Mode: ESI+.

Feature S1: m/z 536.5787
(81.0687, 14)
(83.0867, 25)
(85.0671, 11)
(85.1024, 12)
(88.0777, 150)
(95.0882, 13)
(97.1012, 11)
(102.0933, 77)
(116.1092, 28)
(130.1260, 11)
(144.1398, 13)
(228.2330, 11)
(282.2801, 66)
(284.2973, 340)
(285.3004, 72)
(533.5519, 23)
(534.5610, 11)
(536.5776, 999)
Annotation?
Tentatively N-octadecyloctadecanamide, CCCCCCCCCCCCCCCCCCNC(=O)CCCCCCCCCCCCCCCCC or a related isomer (C36H73NO, [M+H]+). Likely class: Fatty Acyls. Estimated probability 0.51. Observed at 469 s.
Ranked candidates for C36H73NO [M+H]+: 51% N-octadecyloctadecanamide, CCCCCCCCCCCCCCCCCCNC(=O)CCCCCCCCCCCCCCCCC | 3% CCCCCCCCCCCCCCCCCCNC(=O)CCCCCCCCCCCCCCC(C)C (in silico) | 46% none of these
Fragment ions: 81.0687 C6H9+ | 83.0867 C6H11+ | 282.2801 C18H36NO+ | 284.2973 C18H38NO+ | 536.5776 precursor

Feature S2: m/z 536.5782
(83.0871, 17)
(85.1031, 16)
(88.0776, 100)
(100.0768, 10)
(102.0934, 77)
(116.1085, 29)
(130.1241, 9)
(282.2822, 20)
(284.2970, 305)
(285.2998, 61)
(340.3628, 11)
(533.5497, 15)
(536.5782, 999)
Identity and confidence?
Tentatively N-octadecyloctadecanamide, CCCCCCCCCCCCCCCCCCNC(=O)CCCCCCCCCCCCCCCCC or a related isomer (C36H73NO, [M+H]+). Likely class: Fatty Acyls. Estimated probability 0.52. Observed at 470 s.
Ranked candidates for C36H73NO [M+H]+: 52% N-octadecyloctadecanamide, CCCCCCCCCCCCCCCCCCNC(=O)CCCCCCCCCCCCCCCCC | 3% CCCCCCCCCCCCCCCCCCNC(=O)CCCCCCCCCCCCCCC(C)C (in silico) | 45% none of these
Fragment ions: 83.0871 C6H11+ | 116.1085 C6H14NO+ | 282.2822 C18H36NO+ | 284.2970 C18H38NO+ | 536.5782 precursor

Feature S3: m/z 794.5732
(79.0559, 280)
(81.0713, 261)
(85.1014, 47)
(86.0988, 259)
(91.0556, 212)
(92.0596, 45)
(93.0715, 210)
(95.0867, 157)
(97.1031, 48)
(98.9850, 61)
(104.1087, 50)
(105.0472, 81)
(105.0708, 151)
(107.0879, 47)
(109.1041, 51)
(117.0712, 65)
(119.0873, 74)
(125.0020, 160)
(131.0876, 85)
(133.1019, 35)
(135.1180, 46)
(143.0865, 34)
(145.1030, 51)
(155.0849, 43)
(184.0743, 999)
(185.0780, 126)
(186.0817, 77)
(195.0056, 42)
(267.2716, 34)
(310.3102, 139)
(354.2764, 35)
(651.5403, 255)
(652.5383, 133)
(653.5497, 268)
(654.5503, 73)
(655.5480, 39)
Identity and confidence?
Best ion formula, uncertain: C45H81NO8P+. Likely class: Glycerophospholipids. Estimated probability 0.81. Observed at 471 s.
Fragment ions: 79.0559 C6H7+ | 81.0713 C6H9+ | 85.1014 C6H13+ | 91.0556 C7H7+ | 93.0715 C7H9+ | 95.0867 C7H11+ | 98.9850 H4O4P+ | 104.1087 C5H14NO+ | 105.0708 C8H9+ | 117.0712 C9H9+ | 119.0873 C9H11+ | 135.1180 C10H15+ | 145.1030 C11H13+ | 195.0056 C5H8O6P+ | 310.3102 C20H40NO+

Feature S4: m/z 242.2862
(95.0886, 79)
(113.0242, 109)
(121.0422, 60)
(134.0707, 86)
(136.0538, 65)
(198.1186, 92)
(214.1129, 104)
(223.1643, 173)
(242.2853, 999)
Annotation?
Best ion formula, uncertain: C16H36N+. A better scan would help confirm this. Observed at 471 s.

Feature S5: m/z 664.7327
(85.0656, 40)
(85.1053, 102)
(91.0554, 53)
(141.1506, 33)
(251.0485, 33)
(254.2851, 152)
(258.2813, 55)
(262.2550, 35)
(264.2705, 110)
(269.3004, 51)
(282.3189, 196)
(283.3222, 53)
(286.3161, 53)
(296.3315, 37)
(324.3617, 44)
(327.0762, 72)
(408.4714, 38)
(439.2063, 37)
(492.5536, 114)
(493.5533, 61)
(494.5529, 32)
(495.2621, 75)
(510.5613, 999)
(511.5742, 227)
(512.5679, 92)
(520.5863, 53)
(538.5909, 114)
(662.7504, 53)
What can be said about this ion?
Reads as inorganic or metal-containing ion. A better scan would help confirm this. Estimated probability 0.78. Observed at 472 s.

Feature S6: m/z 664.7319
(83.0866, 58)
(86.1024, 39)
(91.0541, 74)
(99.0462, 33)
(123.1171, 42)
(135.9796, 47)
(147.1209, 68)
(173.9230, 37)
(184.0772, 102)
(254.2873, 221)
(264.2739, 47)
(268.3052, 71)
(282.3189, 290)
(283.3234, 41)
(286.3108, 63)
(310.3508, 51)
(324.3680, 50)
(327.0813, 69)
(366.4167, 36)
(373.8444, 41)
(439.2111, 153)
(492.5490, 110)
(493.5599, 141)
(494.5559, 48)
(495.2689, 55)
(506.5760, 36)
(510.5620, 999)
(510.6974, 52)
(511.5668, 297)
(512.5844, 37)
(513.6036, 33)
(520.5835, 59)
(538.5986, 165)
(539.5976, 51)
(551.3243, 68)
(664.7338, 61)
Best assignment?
Reads as inorganic or metal-containing ion. A better scan would help confirm this. Estimated probability 0.78. Observed at 474 s.

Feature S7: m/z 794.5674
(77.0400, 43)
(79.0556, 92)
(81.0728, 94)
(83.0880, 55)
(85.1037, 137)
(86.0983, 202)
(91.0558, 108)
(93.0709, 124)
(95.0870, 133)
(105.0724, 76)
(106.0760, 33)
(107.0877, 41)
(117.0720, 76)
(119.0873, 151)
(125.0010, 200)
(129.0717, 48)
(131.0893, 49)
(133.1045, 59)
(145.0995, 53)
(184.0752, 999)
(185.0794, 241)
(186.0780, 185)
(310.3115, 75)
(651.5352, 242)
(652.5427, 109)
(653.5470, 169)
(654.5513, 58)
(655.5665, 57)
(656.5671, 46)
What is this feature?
Best ion formula, uncertain: C45H81NO8P+. Likely class: Glycerophospholipids. Estimated probability 0.87. Observed at 475 s.
Fragment ions: 77.0400 C6H5+ | 79.0556 C6H7+ | 91.0558 C7H7+ | 93.0709 C7H9+ | 95.0870 C7H11+ | 119.0873 C9H11+ | 129.0717 C10H9+ | 310.3115 C20H40NO+ | 652.5427 C39H75NO4P+ (loss of C6H6O4) | 655.5665 C43H75O4+ (loss of C2H6NO4P)

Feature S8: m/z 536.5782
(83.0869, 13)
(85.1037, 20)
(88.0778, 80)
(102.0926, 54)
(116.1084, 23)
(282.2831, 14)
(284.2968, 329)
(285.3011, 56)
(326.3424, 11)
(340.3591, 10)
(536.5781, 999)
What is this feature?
Tentatively N-octadecyloctadecanamide, CCCCCCCCCCCCCCCCCCNC(=O)CCCCCCCCCCCCCCCCC or a related isomer (C36H73NO, [M+H]+). Likely class: Fatty Acyls. Estimated probability 0.52. Observed at 475 s.
Ranked candidates for C36H73NO [M+H]+: 52% N-octadecyloctadecanamide, CCCCCCCCCCCCCCCCCCNC(=O)CCCCCCCCCCCCCCCCC | 3% CCCCCCCCCCCCCCCCCCNC(=O)CCCCCCCCCCCCCCC(C)C (in silico) | 45% none of these
Fragment ions: 83.0869 C6H11+ | 102.0926 C5H12NO+ | 116.1084 C6H14NO+ | 284.2968 C18H38NO+ | 536.5781 precursor

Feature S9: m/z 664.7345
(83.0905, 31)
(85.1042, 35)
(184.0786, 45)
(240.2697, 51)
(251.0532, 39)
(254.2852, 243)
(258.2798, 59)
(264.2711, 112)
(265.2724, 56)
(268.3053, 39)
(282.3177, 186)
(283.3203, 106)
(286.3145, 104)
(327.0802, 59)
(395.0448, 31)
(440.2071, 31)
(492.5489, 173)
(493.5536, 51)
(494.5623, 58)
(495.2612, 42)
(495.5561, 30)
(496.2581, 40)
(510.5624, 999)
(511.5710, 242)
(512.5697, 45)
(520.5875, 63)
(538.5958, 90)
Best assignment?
Reads as inorganic or metal-containing ion. A better scan would help confirm this. Estimated probability 0.78. Observed at 477 s.

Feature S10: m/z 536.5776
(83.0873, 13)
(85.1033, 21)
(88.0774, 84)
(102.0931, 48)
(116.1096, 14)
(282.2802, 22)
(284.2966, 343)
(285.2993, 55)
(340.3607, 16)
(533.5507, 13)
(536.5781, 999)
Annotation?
Tentatively N-octadecyloctadecanamide, CCCCCCCCCCCCCCCCCCNC(=O)CCCCCCCCCCCCCCCCC or a related isomer (C36H73NO, [M+H]+). Likely class: Fatty Acyls. Estimated probability 0.52. Observed at 478 s.
Ranked candidates for C36H73NO [M+H]+: 52% N-octadecyloctadecanamide, CCCCCCCCCCCCCCCCCCNC(=O)CCCCCCCCCCCCCCCCC | 3% CCCCCCCCCCCCCCCCCCNC(=O)CCCCCCCCCCCCCCC(C)C (in silico) | 45% none of these
Fragment ions: 88.0774 C4H10NO+ | 102.0931 C5H12NO+ | 282.2802 C18H36NO+ | 284.2966 C18H38NO+ | 340.3607 C22H46NO+ (loss of C14H28) | 536.5781 precursor

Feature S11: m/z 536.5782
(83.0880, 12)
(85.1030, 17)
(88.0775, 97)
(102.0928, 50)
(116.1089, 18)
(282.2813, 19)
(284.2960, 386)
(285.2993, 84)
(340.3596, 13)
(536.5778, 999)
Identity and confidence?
Tentatively N-octadecyloctadecanamide, CCCCCCCCCCCCCCCCCCNC(=O)CCCCCCCCCCCCCCCCC or a related isomer (C36H73NO, [M+H]+). Estimated probability 0.52. Observed at 478 s.
Ranked candidates for C36H73NO [M+H]+: 52% N-octadecyloctadecanamide, CCCCCCCCCCCCCCCCCCNC(=O)CCCCCCCCCCCCCCCCC | 3% CCCCCCCCCCCCCCCCCCNC(=O)CCCCCCCCCCCCCCC(C)C (in silico) | 45% none of these
Fragment ions: 85.1030 C6H13+ | 88.0775 C4H10NO+ | 102.0928 C5H12NO+ | 116.1089 C6H14NO+ | 282.2813 C18H36NO+ | 284.2960 C18H38NO+ | 536.5778 precursor

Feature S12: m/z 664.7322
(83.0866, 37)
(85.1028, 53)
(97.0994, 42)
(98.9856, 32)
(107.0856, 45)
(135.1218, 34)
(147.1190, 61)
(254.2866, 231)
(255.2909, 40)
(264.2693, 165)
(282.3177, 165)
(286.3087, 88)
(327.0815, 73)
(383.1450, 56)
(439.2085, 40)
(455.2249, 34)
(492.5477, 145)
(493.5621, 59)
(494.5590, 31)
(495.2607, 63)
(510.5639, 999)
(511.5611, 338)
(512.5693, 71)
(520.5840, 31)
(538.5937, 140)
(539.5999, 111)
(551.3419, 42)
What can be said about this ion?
Reads as inorganic or metal-containing ion. Estimated probability 0.80. Observed at 481 s.

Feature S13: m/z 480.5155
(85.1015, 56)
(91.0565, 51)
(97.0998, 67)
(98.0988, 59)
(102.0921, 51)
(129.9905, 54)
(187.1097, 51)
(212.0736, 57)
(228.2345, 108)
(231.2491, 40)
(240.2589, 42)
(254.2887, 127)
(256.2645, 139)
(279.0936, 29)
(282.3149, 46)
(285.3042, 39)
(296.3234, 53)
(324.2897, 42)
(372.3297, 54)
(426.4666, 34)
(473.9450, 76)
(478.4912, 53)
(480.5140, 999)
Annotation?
Best ion formula, uncertain: C32H66NO+. A better scan would help confirm this. Observed at 481 s.

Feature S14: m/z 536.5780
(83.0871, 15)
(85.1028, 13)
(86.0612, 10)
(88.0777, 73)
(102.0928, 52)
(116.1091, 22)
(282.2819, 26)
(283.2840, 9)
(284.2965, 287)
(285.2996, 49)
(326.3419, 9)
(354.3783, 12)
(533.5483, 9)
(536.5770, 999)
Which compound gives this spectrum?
Tentatively N-octadecyloctadecanamide, CCCCCCCCCCCCCCCCCCNC(=O)CCCCCCCCCCCCCCCCC or a related isomer (C36H73NO, [M+H]+). Likely class: Fatty Acyls. Estimated probability 0.52. Observed at 481 s.
Ranked candidates for C36H73NO [M+H]+: 52% N-octadecyloctadecanamide, CCCCCCCCCCCCCCCCCCNC(=O)CCCCCCCCCCCCCCCCC | 3% CCCCCCCCCCCCCCCCCCNC(=O)CCCCCCCCCCCCCCC(C)C (in silico) | 45% none of these
Fragment ions: 83.0871 C6H11+ | 85.1028 C6H13+ | 102.0928 C5H12NO+ | 282.2819 C18H36NO+ | 284.2965 C18H38NO+ | 536.5770 precursor

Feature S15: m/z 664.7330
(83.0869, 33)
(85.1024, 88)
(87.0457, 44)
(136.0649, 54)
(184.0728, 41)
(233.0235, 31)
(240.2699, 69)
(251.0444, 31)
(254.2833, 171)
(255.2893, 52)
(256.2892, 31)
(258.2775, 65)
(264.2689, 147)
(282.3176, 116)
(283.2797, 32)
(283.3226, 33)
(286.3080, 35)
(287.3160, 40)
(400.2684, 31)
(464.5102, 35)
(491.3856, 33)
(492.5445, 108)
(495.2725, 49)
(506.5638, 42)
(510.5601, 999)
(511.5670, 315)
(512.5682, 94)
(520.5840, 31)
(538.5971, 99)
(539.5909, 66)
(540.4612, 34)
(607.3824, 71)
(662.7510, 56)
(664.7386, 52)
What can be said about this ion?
Reads as inorganic or metal-containing ion. A better scan would help confirm this. Estimated probability 0.78. Observed at 482 s.

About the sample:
Organism or sample type: Mus musculus
Mass spectrometer: maXis
This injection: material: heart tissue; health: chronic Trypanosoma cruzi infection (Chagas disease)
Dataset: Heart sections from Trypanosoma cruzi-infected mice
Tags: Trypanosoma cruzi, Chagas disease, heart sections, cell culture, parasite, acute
